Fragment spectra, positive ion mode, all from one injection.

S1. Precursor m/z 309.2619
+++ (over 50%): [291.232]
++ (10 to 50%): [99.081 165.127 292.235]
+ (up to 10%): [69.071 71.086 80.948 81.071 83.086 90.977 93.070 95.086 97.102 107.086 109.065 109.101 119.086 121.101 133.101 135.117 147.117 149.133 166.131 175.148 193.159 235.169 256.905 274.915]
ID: Best ion formula, uncertain: C19H34NO2+. What was isolated is the M+1 isotope of that ion. Elutes at 3.4 min.

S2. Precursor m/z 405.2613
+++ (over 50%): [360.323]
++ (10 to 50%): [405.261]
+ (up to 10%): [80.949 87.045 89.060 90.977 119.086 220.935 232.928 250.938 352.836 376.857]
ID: Composition C22H38NaO5+; not identified further. This ion alone may not settle the call. Some main peaks are unassigned, so the spectrum may be mixed. Elutes at 3.6 min.

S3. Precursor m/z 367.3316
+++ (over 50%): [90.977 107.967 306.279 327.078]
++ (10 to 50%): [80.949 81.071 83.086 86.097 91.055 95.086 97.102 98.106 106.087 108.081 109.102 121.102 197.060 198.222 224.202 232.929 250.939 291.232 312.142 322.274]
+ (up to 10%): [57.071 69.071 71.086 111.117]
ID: Best ion formula, uncertain: C22H43N2O2+. This spectrum alone may not be enough to confirm it. Elutes at 3.6 min.

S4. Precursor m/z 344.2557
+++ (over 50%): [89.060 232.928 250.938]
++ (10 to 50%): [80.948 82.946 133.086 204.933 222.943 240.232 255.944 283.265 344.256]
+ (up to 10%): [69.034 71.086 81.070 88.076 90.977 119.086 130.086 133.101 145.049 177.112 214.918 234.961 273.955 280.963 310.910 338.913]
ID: Composition C20H35NNaO2+; not identified further. This ion alone may not settle the call. Some main peaks are unassigned, so the spectrum may be mixed. Elutes at 3.6 min.

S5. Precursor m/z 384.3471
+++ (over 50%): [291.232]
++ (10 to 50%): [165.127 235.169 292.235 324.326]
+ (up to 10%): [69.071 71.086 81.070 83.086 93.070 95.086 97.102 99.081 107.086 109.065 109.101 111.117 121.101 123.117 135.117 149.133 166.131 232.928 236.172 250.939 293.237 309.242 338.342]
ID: Composition C23H46NO3+; not identified further. Some main peaks are unassigned, so the spectrum may be mixed. Elutes at 3.6 min.

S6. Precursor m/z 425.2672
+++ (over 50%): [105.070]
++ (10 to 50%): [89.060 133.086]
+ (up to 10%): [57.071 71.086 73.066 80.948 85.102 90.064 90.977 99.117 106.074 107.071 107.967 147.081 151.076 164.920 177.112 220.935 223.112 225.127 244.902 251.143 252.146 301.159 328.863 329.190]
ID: Small ions: 105.070 C8H9+, 89.060 C4H9O2+. Elutes at 3.5 min.

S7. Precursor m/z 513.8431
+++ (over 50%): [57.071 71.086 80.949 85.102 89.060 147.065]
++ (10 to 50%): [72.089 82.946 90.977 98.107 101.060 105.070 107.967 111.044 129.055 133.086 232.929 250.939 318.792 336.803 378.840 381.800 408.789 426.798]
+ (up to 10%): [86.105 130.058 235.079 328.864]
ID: Small ions: 111.044 C6H7O2+, 105.070 C8H9+, 101.060 C5H9O2+, 89.060 C4H9O2+, 85.102 C6H13+, 71.086 C5H11+, 57.071 C4H9+. Elutes at 3.4 min.

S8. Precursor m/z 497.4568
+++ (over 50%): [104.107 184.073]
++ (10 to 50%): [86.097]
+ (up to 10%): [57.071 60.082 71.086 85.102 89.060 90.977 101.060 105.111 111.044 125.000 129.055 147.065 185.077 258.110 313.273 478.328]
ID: Small ions: 104.107 C5H14NO+, 86.097 C5H12N+, 71.086 C5H11+. Elutes at 3.5 min.

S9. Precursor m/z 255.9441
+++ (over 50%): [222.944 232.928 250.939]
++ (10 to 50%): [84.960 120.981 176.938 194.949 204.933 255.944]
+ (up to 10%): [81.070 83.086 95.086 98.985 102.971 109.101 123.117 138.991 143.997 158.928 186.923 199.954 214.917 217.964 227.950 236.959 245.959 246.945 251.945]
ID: Reads as inorganic or metal-containing ion. Elutes at 3.6 min.

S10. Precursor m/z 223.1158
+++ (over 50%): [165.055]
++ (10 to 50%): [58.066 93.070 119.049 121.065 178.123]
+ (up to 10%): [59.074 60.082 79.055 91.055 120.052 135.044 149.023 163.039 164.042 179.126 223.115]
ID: Composition C12H16NO3+; not identified further. What was isolated is the M+1 isotope of that ion. Elutes at 3.6 min.

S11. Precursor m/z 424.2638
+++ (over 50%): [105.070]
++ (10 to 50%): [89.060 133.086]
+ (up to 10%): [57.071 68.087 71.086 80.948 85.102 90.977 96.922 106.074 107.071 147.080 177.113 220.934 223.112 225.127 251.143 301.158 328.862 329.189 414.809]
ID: Small ions: 105.070 C8H9+, 89.060 C4H9O2+. Elutes at 3.5 min.

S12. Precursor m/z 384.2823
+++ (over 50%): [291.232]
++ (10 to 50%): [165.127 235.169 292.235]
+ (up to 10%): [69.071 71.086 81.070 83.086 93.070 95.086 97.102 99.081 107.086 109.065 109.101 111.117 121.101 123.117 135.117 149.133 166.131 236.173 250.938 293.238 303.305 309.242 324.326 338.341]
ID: Ion C22H39O5+, likely [M+H]+ of C22H38O5; structure open. What was isolated is the M+1 isotope of that ion. Elutes at 3.6 min.

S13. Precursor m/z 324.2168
+++ (over 50%): [62.061]
++ (10 to 50%): [81.071 [C6H9+] 95.086 [C7H11+] 292.235]
+ (up to 10%): [67.055 [C5H7+] 69.071 [C5H9+] 71.086 [C5H11+] 80.948 83.086 [C6H11+] 93.070 97.102 99.081 [C6H11O+] 107.086 109.102 [C8H13+] 121.102 123.117 133.101 135.117 137.133 147.117 149.133 161.133 175.149 176.152 225.204 293.238 306.279 307.265]
ID: Best ion formula, uncertain: C18H30NO4+. A better scan would help confirm this. Elutes at 3.6 min.

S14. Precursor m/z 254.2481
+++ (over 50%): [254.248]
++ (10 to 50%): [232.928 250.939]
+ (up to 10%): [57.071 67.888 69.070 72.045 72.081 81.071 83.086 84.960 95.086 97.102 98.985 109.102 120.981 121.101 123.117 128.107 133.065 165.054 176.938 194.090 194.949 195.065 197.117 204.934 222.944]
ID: Small ions: 109.102 C8H13+, 97.102 C7H13+, 95.086 C7H11+, 83.086 C6H11+, 81.071 C6H9+, 72.081 C4H10N+, 72.045 C3H6NO+, 69.070 C5H9+, 57.071 C4H9+. Elutes at 3.4 min.

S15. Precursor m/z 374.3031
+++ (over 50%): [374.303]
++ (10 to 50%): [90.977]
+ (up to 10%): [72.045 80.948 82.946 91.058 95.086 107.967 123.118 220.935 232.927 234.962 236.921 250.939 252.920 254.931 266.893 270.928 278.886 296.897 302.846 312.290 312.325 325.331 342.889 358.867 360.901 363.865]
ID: Composition C22H41NNaO2+; not identified further. This ion alone may not settle the call. Elutes at 3.4 min.

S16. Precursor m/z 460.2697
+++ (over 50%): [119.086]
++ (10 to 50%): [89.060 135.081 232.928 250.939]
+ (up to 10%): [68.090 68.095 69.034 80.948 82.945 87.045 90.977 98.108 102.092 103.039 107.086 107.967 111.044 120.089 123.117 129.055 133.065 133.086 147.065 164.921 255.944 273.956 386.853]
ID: Small ions: 119.086 C9H11+, 89.060 C4H9O2+. Tentative formulas, best first: C26H38NO6+ (57% of fragment height). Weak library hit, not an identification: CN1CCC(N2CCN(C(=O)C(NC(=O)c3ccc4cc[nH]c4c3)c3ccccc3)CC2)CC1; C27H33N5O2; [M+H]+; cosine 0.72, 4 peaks. Elutes at 3.5 min.

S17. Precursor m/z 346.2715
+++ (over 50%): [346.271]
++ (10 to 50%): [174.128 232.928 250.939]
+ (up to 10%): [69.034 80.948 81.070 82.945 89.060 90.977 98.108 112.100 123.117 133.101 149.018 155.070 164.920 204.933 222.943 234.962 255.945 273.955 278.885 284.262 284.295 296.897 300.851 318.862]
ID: Composition C20H37NNaO2+; not identified further. This ion alone may not settle the call. Elutes at 3.6 min.

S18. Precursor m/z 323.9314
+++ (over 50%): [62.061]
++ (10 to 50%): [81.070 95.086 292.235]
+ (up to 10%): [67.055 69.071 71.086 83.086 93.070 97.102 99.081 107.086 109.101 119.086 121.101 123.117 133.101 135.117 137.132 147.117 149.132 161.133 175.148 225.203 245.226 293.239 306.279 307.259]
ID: Small ions: 109.101 C8H13+, 95.086 C7H11+, 81.070 C6H9+, 62.061 C2H8NO+. Elutes at 3.6 min.

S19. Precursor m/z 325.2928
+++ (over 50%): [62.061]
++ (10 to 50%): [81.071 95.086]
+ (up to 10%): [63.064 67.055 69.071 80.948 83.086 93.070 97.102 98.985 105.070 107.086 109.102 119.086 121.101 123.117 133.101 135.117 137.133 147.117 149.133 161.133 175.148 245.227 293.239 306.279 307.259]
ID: Likely the lipid NAE 18:2 (C20H37NO2, [M+H]+). What was isolated is the M+1 isotope of that ion. Elutes at 3.6 min.

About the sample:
Sample origin: Mus musculus
MS platform: Q Exactive Plus
Study design: Neuro-2a cells were exposed to the neonicotinoids imidacloprid and acetamiprid at two doses, alongside untreated controls. Non-targeted lipidomics and metabolomics were used to assess changes in cellular profiles.
Material: cells
Strain: Neuro-2a
Treatment: untreated control
Dose: 0
Data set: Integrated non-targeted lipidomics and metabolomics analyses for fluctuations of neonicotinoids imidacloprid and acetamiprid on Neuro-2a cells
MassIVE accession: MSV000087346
